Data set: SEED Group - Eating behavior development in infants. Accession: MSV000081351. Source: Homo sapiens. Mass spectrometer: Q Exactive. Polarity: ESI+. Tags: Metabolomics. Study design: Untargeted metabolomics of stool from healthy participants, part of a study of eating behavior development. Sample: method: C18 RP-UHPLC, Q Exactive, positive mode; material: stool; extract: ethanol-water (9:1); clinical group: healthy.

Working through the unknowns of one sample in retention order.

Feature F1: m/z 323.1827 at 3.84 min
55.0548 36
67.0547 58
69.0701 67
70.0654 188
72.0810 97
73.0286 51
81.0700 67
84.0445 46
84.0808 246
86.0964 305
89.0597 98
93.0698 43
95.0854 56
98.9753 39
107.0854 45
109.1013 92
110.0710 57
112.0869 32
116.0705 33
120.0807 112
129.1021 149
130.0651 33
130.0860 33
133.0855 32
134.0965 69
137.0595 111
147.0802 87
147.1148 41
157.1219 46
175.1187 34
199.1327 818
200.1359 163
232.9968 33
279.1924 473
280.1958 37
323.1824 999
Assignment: Losses from the precursor: CO2 to 279.1924. By mass alone: 134.0965 C9H12N+, 129.1021 C6H13N2O+, 120.0807 C8H10N+, 110.0710 C5H8N3+, 109.1013 C8H13+, 107.0854 C8H11+, 95.0854 C7H11+, 93.0698 C7H9+, 89.0597 C4H9O2+, 86.0964 C5H12N+, 84.0808 C5H10N+, 84.0445 C4H6NO+, 81.0700 C6H9+, 73.0286 C3H5O2+, 72.0810 C4H10N+, 70.0654 C4H8N+, 69.0701 C5H9+, 67.0547 C5H7+. Often a marker: 86.0964 (leucine or isoleucine immonium), 84.0808 (lysine or pipecolate immonium), 70.0654 (proline immonium); isomers are possible. Formula candidates: C14H23N6O3+ (95% of fragment height).

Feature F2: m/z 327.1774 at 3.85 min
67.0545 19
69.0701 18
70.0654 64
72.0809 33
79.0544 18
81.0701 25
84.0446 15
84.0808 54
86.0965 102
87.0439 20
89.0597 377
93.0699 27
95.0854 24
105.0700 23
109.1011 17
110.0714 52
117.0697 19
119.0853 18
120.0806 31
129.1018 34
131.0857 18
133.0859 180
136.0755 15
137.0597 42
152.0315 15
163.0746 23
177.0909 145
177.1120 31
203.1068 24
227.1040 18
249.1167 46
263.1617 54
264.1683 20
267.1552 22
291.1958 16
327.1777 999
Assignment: Losses from the precursor: CH2O2 + H2O to 263.1617. By mass alone: 120.0806 C8H10N+, 110.0714 C5H8N3+, 105.0700 C8H9+, 95.0854 C7H11+, 93.0699 C7H9+, 89.0597 C4H9O2+, 87.0439 C4H7O2+, 86.0965 C5H12N+, 84.0808 C5H10N+, 81.0701 C6H9+, 72.0809 C4H10N+, 70.0654 C4H8N+, 67.0545 C5H7+. Often a marker: 89.0597 (polyethylene glycol unit), 86.0965 (leucine or isoleucine immonium), 70.0654 (proline immonium); isomers are possible. Formula candidates: C13H23N6O4+ (92% of fragment height).

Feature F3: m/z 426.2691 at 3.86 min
59.0497 48 C3H7O+
69.0704 41 C5H9+
70.0654 245
72.0812 102
73.0287 45 C3H5O2+
81.0701 67 C6H9+
84.0808 121
86.0965 484
87.0441 57 C4H7O2+
89.0597 191 C4H9O2+
95.0858 41 C7H11+
97.1014 44 C7H13+
103.0391 52 C4H7O3+
110.0712 99
119.0858 48 C9H11+
120.0807 300
121.0844 34
125.0963 46 C8H13O+
129.1021 113
131.0703 54 C6H11O3+
132.1020 107
133.0864 82
136.0759 45
215.1278 999 C11H19O4+
216.1318 45
227.1028 34
233.1292 34
259.1533 66
303.1809 43
339.1704 35
367.1379 41
391.2346 67
Assignment: Best ion formula, uncertain: C19H40NO9+. A better scan would help confirm this.

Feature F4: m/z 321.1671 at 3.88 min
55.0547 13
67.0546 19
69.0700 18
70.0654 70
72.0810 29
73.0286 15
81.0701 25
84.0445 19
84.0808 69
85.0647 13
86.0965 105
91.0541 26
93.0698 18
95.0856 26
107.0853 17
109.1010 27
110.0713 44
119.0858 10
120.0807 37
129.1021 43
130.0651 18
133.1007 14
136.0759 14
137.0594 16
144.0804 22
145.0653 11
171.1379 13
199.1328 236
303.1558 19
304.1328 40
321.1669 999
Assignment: By mass alone: 171.1379 C10H19O2+, 144.0804 C10H10N+, 136.0759 C8H10NO+, 130.0651 C9H8N+, 129.1021 C6H13N2O+, 120.0807 C8H10N+, 110.0713 C5H8N3+, 109.1010 C8H13+, 107.0853 C8H11+, 95.0856 C7H11+, 93.0698 C7H9+, 91.0541 C7H7+, 86.0965 C5H12N+, 85.0647 C5H9O+, 84.0808 C5H10N+, 84.0445 C4H6NO+, 81.0701 C6H9+, 73.0286 C3H5O2+, 72.0810 C4H10N+, 70.0654 C4H8N+, 69.0700 C5H9+, 67.0546 C5H7+, 55.0547 C4H7+. Often a marker: 120.0807 (phenylalanine immonium), 110.0713 (histidine immonium), 86.0965 (leucine or isoleucine immonium); isomers are possible. Formula candidates: C14H21N6O3+ (95% of fragment height).

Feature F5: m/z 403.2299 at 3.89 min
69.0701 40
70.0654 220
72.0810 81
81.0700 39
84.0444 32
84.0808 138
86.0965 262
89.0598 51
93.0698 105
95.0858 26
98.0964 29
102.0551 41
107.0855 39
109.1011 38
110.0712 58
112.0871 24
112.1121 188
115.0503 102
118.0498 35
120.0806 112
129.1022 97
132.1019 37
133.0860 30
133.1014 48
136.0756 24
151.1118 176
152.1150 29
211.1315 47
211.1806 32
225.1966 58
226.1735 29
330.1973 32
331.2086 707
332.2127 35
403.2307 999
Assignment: By mass alone: 151.1118 C10H15O+, 132.1019 C6H14NO2+, 129.1022 C6H13N2O+, 120.0806 C8H10N+, 115.0503 C4H7N2O2+, 112.1121 C7H14N+, 110.0712 C5H8N3+, 109.1011 C8H13+, 107.0855 C8H11+, 102.0551 C4H8NO2+, 93.0698 C7H9+, 89.0598 C4H9O2+, 86.0965 C5H12N+, 84.0808 C5H10N+, 81.0700 C6H9+, 72.0810 C4H10N+, 70.0654 C4H8N+, 69.0701 C5H9+. Often a marker: 120.0806 (phenylalanine immonium), 86.0965 (leucine or isoleucine immonium), 84.0808 (lysine or pipecolate immonium); isomers are possible. Formula candidates: C16H31N6O6+ (100% of fragment height).

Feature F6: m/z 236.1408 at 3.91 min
55.0547 156 C4H7+ loss of C7H16ClNO2
56.9653 139
57.0703 88 C4H9+ loss of C7H14ClNO2
67.0545 87 C5H7+ loss of C6H16ClNO2
69.0702 146 C5H9+ loss of C6H14ClNO2
70.0654 222 C4H8N+ loss of C7H15ClO2
72.0810 94 C4H10N+ loss of C7H13ClO2
79.0545 83 C6H7+ loss of C5H16ClNO2
81.0701 151 C6H9+ loss of C5H14ClNO2
83.0492 199 C5H7O+ loss of C6H16ClNO
83.0857 73 C6H11+ loss of C5H12ClNO2
84.0809 344 C5H10N+ loss of C6H13ClO2
86.0965 167 C5H12N+ loss of C6H11ClO2
93.0700 105 C7H9+ loss of C4H14ClNO2
95.0856 141 C7H11+ loss of C4H12ClNO2
96.0211 98 C2H7ClNO+ loss of C9H16O
98.9753 175
105.0697 98 C8H9+ loss of C3H14ClNO2
107.0855 140 C8H11+ loss of C3H12ClNO2
109.1013 115 C8H13+ loss of C3H10ClNO2
110.0712 118
116.9858 118
119.0855 163 C9H11+ loss of C2H12ClNO2
120.0809 90
123.1169 94 C9H15+ loss of C2H8ClNO2
129.1021 124
133.1009 74
135.0804 75
135.1166 69 C10H15+ loss of CH8ClNO2
136.0523 778 C5H11ClNO+ loss of C6H12O
142.1226 999 C8H16NO+ loss of C3H7ClO
184.9685 79
189.0432 97
195.1495 77
212.9639 239
236.1416 748 C11H23ClNO2+ (precursor)
Assignment: Best ion formula, uncertain: C11H23ClNO2+. A better scan would help confirm this.
Structure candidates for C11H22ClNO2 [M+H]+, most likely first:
  0.12 CC1(C)CC(O)CC(C)(C)N1OCCCl (in silico)
  0.88 other

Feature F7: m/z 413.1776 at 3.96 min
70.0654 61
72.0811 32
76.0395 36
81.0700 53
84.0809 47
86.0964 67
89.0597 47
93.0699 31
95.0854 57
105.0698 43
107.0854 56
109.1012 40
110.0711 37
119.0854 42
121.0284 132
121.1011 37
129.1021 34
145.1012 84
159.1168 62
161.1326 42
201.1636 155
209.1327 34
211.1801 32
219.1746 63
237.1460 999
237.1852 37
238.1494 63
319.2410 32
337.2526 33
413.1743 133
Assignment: Losses from the precursor: C6H8O6 to 237.1460. By mass alone: 159.1168 C12H15+, 145.1012 C11H13+, 107.0854 C8H11+, 95.0854 C7H11+, 86.0964 C5H12N+, 81.0700 C6H9+, 70.0654 C4H8N+.

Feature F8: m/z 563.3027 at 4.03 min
58.0417 38
67.0157 38
73.0286 156 C3H5O2+
73.0650 67 C4H9O+
80.0545 73
87.0441 150 C4H7O2+
89.0597 999 C4H9O2+
90.0630 46
102.0674 71
117.0909 36
124.0807 48
131.0702 34
133.0858 477
144.0772 48
166.0901 51
177.1121 158 C8H17O4+
188.1030 66
221.1384 36
283.1745 47 C12H27O7+
447.3476 40
563.3034 288 C25H48NaO12+ (precursor)
Assignment: Likely formula C25H48O12 ([M+Na]+, ion C25H48NaO12+). This ion alone may not settle the call.
